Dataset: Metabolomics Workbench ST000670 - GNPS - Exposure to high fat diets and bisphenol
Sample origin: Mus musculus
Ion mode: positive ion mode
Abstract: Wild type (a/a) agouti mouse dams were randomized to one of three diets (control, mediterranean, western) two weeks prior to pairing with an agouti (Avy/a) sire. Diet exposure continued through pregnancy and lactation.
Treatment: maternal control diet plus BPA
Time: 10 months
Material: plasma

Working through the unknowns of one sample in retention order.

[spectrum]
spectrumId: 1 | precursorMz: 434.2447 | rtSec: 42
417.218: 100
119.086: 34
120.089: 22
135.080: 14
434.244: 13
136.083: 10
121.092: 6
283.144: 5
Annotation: Best ion formula, uncertain: C26H32N3O3+. This scan alone may not settle the call.
Peak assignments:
119.086: C9H11+
135.080: C9H11O+
283.144: C17H19N2O2+
417.218: C26H29N2O3+
434.244: C26H32N3O3+ (precursor)

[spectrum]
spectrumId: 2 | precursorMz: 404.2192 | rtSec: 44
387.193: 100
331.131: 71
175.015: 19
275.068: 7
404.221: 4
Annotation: Reads as metal adduct ion.

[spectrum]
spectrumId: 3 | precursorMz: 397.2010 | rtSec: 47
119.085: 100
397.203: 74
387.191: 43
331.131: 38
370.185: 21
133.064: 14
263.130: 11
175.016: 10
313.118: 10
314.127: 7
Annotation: Ion formula C24H29O5+; adduct and structure open. This scan alone may not settle the call.
Peak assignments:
119.085: C9H11+
133.064: C9H9O+
263.130: C15H19O4+
331.131: C22H19O3+
397.203: C24H29O5+ (precursor)
Ranked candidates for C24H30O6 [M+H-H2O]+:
17% Dimethyldibenzylidene sorbitol, Cc1ccc(C2OC3COC(c4ccc(C)c(C)c4)OC3C(C(O)CO)O2)cc1C
6% Cc1ccc(C)c(C2OC3COC(c4cc(C)ccc4C)OC3C(C(O)CO)O2)c1
77% something else

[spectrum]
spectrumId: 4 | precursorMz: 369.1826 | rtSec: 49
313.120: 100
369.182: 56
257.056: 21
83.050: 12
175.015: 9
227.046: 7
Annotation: Best ion formula, uncertain: C21H25N2O4+.
Peak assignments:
83.050: C5H7O+
227.046: C12H7N2O3+
257.056: C13H9N2O4+
313.120: C17H17N2O4+
369.182: C21H25N2O4+ (precursor)

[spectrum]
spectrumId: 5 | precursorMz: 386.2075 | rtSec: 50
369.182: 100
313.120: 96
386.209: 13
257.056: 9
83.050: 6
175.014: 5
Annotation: Best ion formula, uncertain: C19H33NO5P+.
Peak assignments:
83.050: C5H7O+
257.056: C11H14O5P+
313.120: C15H22O5P+
369.182: C19H30O5P+
386.209: C19H33NO5P+ (precursor)

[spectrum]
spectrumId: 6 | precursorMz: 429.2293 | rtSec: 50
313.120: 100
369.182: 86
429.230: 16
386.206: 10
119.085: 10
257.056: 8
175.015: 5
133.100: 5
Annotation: Best ion formula, uncertain: C25H33O6+. This scan alone may not settle the call.

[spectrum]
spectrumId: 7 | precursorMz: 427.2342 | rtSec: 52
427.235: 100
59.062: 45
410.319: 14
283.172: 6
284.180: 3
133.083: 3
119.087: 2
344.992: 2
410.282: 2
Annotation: Low-mass fragments fit 119.087 C9H11+, 59.062 C2H7N2+.

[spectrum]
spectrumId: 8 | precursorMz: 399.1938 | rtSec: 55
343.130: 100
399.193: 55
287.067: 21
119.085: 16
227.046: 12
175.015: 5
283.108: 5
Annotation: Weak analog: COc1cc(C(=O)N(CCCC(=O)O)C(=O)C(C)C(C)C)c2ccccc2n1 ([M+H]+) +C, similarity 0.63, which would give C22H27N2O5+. Ranked ion formulas (unconfirmed): C20H32O6P+, score 0.31. Neutral losses: C4H8 to 343.130.

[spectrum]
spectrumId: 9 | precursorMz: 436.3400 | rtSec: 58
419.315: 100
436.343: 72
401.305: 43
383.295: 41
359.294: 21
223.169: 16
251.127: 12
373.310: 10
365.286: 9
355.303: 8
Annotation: Best ion formula, uncertain: C26H46NO4+. This scan alone may not settle the call.
Peak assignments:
223.169: C14H23O2+
251.127: C14H19O4+
359.294: C24H39O2+
365.286: C26H37O+
373.310: C25H41O2+
383.295: C26H39O2+
401.305: C26H41O3+
419.315: C26H43O4+
436.343: C26H46NO4+ (precursor)

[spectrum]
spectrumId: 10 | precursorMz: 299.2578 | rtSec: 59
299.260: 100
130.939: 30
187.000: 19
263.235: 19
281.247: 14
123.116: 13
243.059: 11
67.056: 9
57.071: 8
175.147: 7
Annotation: Ion formula C18H35O3+; adduct and structure open. This scan alone may not settle the call.

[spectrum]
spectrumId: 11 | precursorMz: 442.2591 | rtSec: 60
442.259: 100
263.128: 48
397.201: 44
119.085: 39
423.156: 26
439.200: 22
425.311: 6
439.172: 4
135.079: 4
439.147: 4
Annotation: Ranked ion formulas (unconfirmed): C26H36NO5+, score 0.48. Neutral losses: C2H7N to 397.201.

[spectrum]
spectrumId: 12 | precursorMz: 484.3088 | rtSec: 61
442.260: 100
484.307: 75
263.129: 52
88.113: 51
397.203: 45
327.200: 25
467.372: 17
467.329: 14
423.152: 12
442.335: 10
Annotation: Ranked ion formulas (unconfirmed): C26H46NO5S+, score 0.28; C29H42NO5+, score 0.20. Neutral losses: C3H6 to 442.260. Low-mass fragments fit 88.113 C5H14N+.

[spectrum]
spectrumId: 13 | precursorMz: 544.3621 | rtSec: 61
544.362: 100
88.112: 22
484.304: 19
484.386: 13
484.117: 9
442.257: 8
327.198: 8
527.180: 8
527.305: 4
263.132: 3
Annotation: Best ion formula, uncertain: C30H51NNaO6+.
Peak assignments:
88.112: C5H14N+
263.132: C18H17NO+•
442.257: C24H37NNaO5+
484.304: C27H43NNaO5+
544.362: C30H51NNaO6+ (precursor)

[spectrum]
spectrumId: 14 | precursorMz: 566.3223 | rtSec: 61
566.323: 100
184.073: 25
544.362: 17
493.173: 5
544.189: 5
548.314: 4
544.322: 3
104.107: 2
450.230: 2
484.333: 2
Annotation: Ion formula C28H50NNaO7P+; adduct and structure open. This scan alone may not settle the call.

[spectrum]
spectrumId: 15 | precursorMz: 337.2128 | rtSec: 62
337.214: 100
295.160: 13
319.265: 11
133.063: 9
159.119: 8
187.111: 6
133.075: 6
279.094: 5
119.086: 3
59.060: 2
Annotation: Low-mass fragments fit 119.086 C9H11+, 59.060 C2H7N2+.

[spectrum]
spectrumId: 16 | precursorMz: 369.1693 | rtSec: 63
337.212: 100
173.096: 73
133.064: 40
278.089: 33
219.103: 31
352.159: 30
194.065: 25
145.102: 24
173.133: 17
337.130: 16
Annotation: Best ion formula, uncertain: C20H26NaO5+. This scan alone may not settle the call.

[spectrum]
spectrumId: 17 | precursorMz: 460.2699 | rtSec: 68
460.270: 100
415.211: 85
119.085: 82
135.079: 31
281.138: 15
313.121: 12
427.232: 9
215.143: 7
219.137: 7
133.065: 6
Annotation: Best ion formula, uncertain: C26H38NO6+.
Peak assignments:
119.085: C9H11+
133.065: C9H9O+
135.079: C9H11O+
215.143: C15H19O+
219.137: C14H19O2+
281.138: C15H21O5+
415.211: C24H31O6+
460.270: C26H38NO6+ (precursor)

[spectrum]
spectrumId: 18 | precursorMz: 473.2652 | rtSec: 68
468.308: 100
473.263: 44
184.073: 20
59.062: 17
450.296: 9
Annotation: Best ion formula, uncertain: C22H43NaO7P+. Another ion of the same compound would help confirm this. Some main peaks are unassigned, so the spectrum may be mixed.

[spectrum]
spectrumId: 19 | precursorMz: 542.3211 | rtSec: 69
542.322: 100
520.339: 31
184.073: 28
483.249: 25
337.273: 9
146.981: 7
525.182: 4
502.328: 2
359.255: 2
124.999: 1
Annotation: Ion formula C26H50NNaO7P+; adduct and structure open.
Peak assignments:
146.981: C2H5NaO4P+
359.255: C21H36NaO3+
483.249: C23H41NaO7P+
542.322: C26H50NNaO7P+ (precursor)

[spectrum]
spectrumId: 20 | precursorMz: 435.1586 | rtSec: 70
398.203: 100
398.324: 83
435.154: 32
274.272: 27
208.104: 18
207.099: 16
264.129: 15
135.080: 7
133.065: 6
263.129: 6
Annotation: Best ion formula, uncertain: C22H28O7P+. May be an in-source fragment. Some main peaks are unassigned, so the spectrum may be mixed.

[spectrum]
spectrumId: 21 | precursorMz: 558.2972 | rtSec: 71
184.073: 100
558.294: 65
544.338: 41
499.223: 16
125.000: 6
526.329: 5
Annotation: Tentatively the lipid LPC 18:2 (C26H50NO7P, [M+K]+).
Peak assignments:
499.223: C23H41KO7P+
558.294: C26H50KNO7P+ (precursor)

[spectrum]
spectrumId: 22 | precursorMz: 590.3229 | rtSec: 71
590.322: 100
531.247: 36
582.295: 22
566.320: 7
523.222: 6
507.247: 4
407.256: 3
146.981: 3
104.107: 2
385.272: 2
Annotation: Tentatively the lipid LPC 22:6 (C30H50NO7P, [M+Na]+).
Peak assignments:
104.107: C5H14NO+
146.981: C2H5NaO4P+
507.247: C25H41NaO7P+
531.247: C27H41NaO7P+
590.322: C30H50NNaO7P+ (precursor)

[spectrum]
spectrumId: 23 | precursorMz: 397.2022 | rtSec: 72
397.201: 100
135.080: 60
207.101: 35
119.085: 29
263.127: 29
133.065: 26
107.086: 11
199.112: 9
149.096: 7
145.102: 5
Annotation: Best ion formula, uncertain: C24H29O5+.
Peak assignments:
107.086: C8H11+
119.085: C9H11+
133.065: C9H9O+
135.080: C9H11O+
145.102: C11H13+
149.096: C10H13O+
199.112: C14H15O+
207.101: C12H15O3+
263.127: C15H19O4+
397.201: C24H29O5+ (precursor)
Ranked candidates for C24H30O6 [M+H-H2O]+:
10% Dimethyldibenzylidene sorbitol, Cc1ccc(C2OC3COC(c4ccc(C)c(C)c4)OC3C(C(O)CO)O2)cc1C
3% Cc1cc(C)cc(C2OC3COC(c4cc(C)cc(C)c4)OC3C(C(O)CO)O2)c1
87% something else

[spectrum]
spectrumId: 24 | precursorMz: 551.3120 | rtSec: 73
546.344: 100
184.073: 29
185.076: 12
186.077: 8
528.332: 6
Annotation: Best ion formula, uncertain: C30H48O7P+. Another ion of the same compound would help confirm this. Some main peaks are unassigned, so the spectrum may be mixed.

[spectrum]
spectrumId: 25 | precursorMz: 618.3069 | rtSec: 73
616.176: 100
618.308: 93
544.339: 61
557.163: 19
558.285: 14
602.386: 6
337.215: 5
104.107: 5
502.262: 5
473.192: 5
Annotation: Neutral losses: C2H4O2 to 558.285. Low-mass fragments fit 104.107 C5H14NO+.

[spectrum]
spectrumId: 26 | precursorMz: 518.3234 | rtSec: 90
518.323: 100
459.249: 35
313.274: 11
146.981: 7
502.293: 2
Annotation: Tentatively the lipid LPC 16:0 (C24H50NO7P, [M+Na]+).
Peak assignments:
146.981: C2H5NaO4P+
313.274: C19H37O3+
459.249: C21H41NaO7P+
502.293: C23H46NNaO7P+
518.323: C24H50NNaO7P+ (precursor)

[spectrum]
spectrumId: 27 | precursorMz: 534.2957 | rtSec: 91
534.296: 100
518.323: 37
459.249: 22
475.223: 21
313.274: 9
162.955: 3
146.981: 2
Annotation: Best ion formula, uncertain: C24H50KNO7P+.
Peak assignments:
162.955: C2H5KO4P+
313.274: C19H37O3+
475.223: C21H41KO7P+
534.296: C24H50KNO7P+ (precursor)

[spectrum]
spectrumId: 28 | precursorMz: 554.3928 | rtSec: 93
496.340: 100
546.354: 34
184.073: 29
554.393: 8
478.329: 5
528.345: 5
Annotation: Best ion formula, uncertain: C26H57N3O7P+. This scan alone may not settle the call.
Peak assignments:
478.329: C24H49NO6P+
496.340: C24H51NO7P+
554.393: C26H57N3O7P+ (precursor)

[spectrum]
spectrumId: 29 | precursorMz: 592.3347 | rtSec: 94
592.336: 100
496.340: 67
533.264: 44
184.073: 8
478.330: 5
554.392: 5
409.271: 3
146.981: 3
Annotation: C30H52NNaO7P+; most likely C30H52NO7P as [M+Na]+. No structure assigned. Likely class: Glycerophospholipids.
Peak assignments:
146.981: C2H5NaO4P+
533.264: C27H43NaO7P+
592.336: C30H52NNaO7P+ (precursor)

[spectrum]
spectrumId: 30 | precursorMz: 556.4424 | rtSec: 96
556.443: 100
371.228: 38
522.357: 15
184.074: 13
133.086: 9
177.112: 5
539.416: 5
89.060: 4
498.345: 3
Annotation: Neutral losses: NH3 to 539.416. Low-mass fragments fit 89.060 C4H9O2+.

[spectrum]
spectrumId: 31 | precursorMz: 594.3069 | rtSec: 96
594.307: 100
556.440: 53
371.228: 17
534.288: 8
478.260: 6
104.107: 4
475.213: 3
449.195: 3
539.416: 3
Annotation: Neutral losses: C2H4O2 to 534.288. Low-mass fragments fit 104.107 C5H14NO+.

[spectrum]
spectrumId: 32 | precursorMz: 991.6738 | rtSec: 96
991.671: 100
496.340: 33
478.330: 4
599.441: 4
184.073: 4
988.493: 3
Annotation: Best ion formula, uncertain: C48H101N2O14P2+. Likely class: Glycerophospholipids.
Peak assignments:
184.073: C5H15NO4P+
991.671: C48H101N2O14P2+ (precursor)

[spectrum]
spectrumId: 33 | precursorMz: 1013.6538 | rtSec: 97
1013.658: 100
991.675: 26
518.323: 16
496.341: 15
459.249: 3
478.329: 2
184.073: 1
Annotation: Best ion formula, uncertain: C48H100N2NaO14P2+.

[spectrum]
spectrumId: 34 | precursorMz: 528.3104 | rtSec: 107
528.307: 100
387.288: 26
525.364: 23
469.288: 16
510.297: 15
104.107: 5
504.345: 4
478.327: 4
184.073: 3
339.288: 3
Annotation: Best ion formula, uncertain: C27H47NO7P+.
